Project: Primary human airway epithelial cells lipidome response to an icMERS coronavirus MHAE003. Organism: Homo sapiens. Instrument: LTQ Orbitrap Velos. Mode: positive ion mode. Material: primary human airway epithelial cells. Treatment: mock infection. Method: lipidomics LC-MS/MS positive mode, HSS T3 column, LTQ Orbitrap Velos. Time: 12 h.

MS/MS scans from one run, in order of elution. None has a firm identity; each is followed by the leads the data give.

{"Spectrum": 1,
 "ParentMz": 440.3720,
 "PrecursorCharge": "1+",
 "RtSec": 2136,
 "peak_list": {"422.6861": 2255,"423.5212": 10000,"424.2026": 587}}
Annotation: Tentative composition C26H50NO4+. This scan alone may not settle the call. Some main peaks are unassigned, so the spectrum may be mixed.

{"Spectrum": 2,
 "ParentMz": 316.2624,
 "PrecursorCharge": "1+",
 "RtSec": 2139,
 "peak_list": {"109.1013": [74, "C8H13+"],"119.0855": [66, "C9H11+"],"123.1168": [63, "C9H15+"],"124.1121": [240, "C8H14N+"],"133.1015": [62, "C10H13+"],"140.1432": [198, "C9H18N+"],"147.1167": [63, "C11H15+"],"161.1327": [66, "C12H17+"],"175.1481": [72, "C13H19+"],"189.1636": [101, "C14H21+"],"231.2103": [147, "C17H27+ (loss of C4H7NO)"],"271.7293": 53,"316.2632": [10000, "C21H34NO+ (precursor)"]}}
Annotation: Tentative composition C21H34NO+. Confidence 0.84.
Candidates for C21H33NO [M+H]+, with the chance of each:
  C=CC1(C)CC=C2C(CCC3C(C)(C(=O)NC)CCCC23C)C1 0.17
  [C-]#[N+]C1(C)C=CC(C(C)CCC=C(C)CC(=O)CC(C)C)CC1 0.04
  none of these 0.79

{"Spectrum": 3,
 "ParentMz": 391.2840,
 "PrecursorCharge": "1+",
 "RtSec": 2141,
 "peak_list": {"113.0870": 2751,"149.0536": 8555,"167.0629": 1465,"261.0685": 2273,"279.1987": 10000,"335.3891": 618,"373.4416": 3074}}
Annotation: Ion formula C24H39O4+; adduct and structure open. This scan alone may not settle the call. Some main peaks are unassigned, so the spectrum may be mixed.

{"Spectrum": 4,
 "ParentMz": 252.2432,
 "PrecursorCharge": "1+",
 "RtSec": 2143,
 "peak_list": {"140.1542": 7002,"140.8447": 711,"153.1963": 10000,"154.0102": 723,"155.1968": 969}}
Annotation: Ion formula C15H30N3+; adduct and structure open. This scan alone may not settle the call. Some main peaks are unassigned, so the spectrum may be mixed.

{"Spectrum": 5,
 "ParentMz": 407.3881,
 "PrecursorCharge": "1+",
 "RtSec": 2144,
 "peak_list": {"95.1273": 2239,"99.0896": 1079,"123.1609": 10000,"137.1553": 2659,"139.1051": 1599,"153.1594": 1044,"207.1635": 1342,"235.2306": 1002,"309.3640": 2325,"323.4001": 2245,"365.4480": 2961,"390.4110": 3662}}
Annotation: Ion formula C27H51O2+; adduct and structure open. This scan alone may not settle the call. Some main peaks are unassigned, so the spectrum may be mixed.

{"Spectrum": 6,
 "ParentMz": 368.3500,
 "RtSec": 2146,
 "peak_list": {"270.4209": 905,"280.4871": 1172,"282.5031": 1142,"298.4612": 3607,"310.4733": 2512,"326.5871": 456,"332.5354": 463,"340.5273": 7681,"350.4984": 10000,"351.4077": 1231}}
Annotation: Tentative composition C23H46NO2+. This scan alone may not settle the call. Some main peaks are unassigned, so the spectrum may be mixed.

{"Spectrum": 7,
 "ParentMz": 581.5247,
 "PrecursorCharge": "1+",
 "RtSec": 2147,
 "peak_list": {"95.0853": [4077, "C7H11+"],"97.1012": [4788, "C7H13+"],"100.1121": [3405, "C6H14N+"],"109.1012": [5150, "C8H13+"],"121.1014": [3068, "C9H13+"],"123.0415": 4201,"123.0803": [5004, "C8H11O+"],"123.1167": [4777, "C9H15+"],"140.1434": [9905, "C9H18N+"],"181.0827": 5070,"275.0891": 3328,"296.3302": [6586, "C20H42N+"],"315.0817": 5315,"319.2980": [3002, "C22H39O+"],"324.3597": 4894,"329.2421": [5740, "C17H33N2O4+"],"435.3797": 4132,"469.2513": 3857,"493.4216": [10000, "C31H57O4+ (loss of C4H12N2)"],"521.4629": 3011,"525.3051": 3449,"562.5864": 3762}}
Annotation: Tentative composition C35H69N2O4+. Confidence 0.51.

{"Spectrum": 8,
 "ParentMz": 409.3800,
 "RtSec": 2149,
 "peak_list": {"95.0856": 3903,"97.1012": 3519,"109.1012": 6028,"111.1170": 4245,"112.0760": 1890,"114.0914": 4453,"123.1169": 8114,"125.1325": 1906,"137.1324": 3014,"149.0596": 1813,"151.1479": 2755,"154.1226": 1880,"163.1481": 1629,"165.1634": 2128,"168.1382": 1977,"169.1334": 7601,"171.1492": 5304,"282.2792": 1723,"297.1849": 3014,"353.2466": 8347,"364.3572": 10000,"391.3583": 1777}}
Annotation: Low-mass fragments fit 165.1634 C12H21+, 163.1481 C12H19+, 151.1479 C11H19+, 137.1324 C10H17+, 125.1325 C9H17+, 123.1169 C9H15+, 111.1170 C8H15+, 109.1012 C8H13+, 97.1012 C7H13+, 95.0856 C7H11+. No formula scored well. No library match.

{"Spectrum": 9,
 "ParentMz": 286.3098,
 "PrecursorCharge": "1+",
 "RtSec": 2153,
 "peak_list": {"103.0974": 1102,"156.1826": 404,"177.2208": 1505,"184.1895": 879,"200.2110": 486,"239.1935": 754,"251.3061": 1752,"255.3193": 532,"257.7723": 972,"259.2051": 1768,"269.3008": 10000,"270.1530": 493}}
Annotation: Tentative composition C18H40NO+. Some main peaks are unassigned, so the spectrum may be mixed.

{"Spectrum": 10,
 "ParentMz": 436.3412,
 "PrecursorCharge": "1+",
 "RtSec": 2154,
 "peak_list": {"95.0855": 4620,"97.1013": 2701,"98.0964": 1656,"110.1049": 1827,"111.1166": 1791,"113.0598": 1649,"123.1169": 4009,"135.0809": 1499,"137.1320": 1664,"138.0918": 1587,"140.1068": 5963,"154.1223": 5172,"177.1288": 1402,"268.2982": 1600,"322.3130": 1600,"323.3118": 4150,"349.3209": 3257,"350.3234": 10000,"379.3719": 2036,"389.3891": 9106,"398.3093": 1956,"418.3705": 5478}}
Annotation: Tentative composition C26H46NO4+.

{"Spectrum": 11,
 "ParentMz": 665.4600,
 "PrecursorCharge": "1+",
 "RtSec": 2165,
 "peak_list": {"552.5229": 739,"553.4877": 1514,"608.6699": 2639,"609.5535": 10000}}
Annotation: Tentative composition C42H64O4P+. What was isolated is the M+2 isotope of that ion.

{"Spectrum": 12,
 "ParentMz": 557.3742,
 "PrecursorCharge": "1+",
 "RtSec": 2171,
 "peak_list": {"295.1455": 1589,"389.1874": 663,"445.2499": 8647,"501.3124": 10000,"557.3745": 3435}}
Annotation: Losses from the precursor: C4H8 to 501.3124. Candidate ion formulas, none certain: C36H49N2O3+ (score 0.10, explains 100%). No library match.

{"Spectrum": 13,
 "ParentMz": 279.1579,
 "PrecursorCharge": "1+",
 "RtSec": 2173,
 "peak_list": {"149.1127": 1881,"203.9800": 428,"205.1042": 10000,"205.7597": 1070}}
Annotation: Ion formula C16H23O4+; adduct and structure open. This scan alone may not settle the call. Some main peaks are unassigned, so the spectrum may be mixed.

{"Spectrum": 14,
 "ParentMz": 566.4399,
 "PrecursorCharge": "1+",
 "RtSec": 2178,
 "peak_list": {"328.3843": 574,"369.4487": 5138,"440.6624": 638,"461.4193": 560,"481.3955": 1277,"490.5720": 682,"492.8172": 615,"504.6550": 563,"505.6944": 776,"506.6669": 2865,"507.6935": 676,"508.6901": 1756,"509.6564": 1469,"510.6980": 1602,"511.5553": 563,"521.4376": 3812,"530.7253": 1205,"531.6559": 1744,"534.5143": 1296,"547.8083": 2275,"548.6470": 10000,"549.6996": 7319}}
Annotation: Tentative composition C33H60NO6+. This scan alone may not settle the call. Some main peaks are unassigned, so the spectrum may be mixed.

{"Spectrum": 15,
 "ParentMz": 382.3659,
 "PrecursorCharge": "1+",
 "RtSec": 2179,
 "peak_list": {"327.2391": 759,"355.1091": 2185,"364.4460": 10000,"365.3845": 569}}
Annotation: Ion formula C24H48NO2+; adduct and structure open. This scan alone may not settle the call. Some main peaks are unassigned, so the spectrum may be mixed.
